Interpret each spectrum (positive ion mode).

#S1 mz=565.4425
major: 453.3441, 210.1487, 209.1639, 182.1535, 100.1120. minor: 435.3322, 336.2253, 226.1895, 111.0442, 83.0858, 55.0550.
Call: By mass alone: 111.0442 C6H7O2+, 100.1120 C6H14N+, 83.0858 C6H11+, 55.0550 C4H7+. Candidate ion formulas, none certain: C29H61N2O8+ (83% of fragment height).

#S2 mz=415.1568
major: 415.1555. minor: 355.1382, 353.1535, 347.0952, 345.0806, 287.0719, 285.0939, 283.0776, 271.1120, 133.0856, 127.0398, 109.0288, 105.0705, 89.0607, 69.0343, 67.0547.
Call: Mass differences fit C5H8 to 347.0952. By mass alone: 127.0398 C6H7O3+, 109.0288 C6H5O2+, 105.0705 C8H9+, 69.0343 C4H5O+, 67.0547 C5H7+.

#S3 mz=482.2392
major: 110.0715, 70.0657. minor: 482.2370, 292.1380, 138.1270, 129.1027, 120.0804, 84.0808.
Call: By mass alone: 129.1027 C6H13N2O+, 120.0804 C8H10N+, 110.0715 C5H8N3+, 84.0808 C5H10N+, 70.0657 C4H8N+. Candidate ion formulas, none certain: C25H32N5O5+ (75% of fragment height).

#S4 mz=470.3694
major: 453.3453 [C24H45N4O4+ (NH3 lost)], 210.1492 [C12H20NO2+], 209.1644 [C12H21N2O+], 100.1123 [C6H14N+]. minor: 435.3335 [C24H43N4O3+ (H2O + NH3 lost)], 226.1911 [C12H24N3O+], 182.1540 [C11H20NO+], 111.0441 [C6H7O2+], 83.0859 [C6H11+], 55.0548 [C4H7+].
Call: [M+NH4]+ of C24H44N4O4; best candidate, uncertain: O=C1CCCCC(=O)NCCCCCCNC(=O)CCCCC(=O)NCCCCCCN1. Class: Lactams. Estimated probability 0.66.
Ranked candidates for C24H44N4O4 [M+NH4]+: O=C1CCCCC(=O)NCCCCCCNC(=O)CCCCC(=O)NCCCCCCN1 0.66; none of these 0.34

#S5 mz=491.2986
major: 491.3027 [C24H44KN4O4+ precursor]. minor: 376.2304, 229.1547 [C11H21N2O3+], 85.0290 [C4H5O2+].
Call: Ion formula C24H44KN4O4+; adduct and structure open. Class: Lactams. Another ion of the same compound would help confirm this. Estimated probability 0.94.

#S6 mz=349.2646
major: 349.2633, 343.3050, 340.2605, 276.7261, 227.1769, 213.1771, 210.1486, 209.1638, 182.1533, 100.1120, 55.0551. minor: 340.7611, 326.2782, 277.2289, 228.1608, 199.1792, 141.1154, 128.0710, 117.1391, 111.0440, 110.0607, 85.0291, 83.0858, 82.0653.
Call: By mass alone: 128.0710 C6H10NO2+, 117.1391 C6H17N2+, 111.0440 C6H7O2+, 110.0607 C6H8NO+, 100.1120 C6H14N+, 83.0858 C6H11+, 82.0653 C5H8N+.

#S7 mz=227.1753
major: 227.1742 [C12H23N2O2+ precursor], 213.1775, 182.1538 [C11H20NO+ (CH3NO lost)], 141.1139, 100.1121 [C6H14N+], 55.0551 [C4H7+]. minor: 210.1493 [C12H20NO2+ (NH3 lost)], 209.1643 [C12H21N2O+ (H2O lost)], 199.1794, 117.1383 [C6H17N2+], 111.0440 [C6H7O2+], 110.0607 [C6H8NO+], 83.0858 [C6H11+], 82.0653 [C5H8N+].
Call: C12H23N2O2+; most likely C12H22N2O2 as [M+H]+. No structure assigned. Estimated probability 0.74.
Ranked candidates for C12H22N2O2 [M+H]+: 1,8-diazacyclotetradecane-2,7-dione, O=C1CCCCC(=O)NCCCCCCN1 0.42; none of these 0.58

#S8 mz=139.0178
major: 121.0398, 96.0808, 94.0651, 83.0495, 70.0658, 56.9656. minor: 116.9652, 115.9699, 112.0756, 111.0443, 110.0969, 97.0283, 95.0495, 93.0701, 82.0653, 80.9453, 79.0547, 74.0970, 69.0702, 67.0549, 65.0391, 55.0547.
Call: By mass alone: 65.0391 C5H5+, 55.0547 C4H7+.
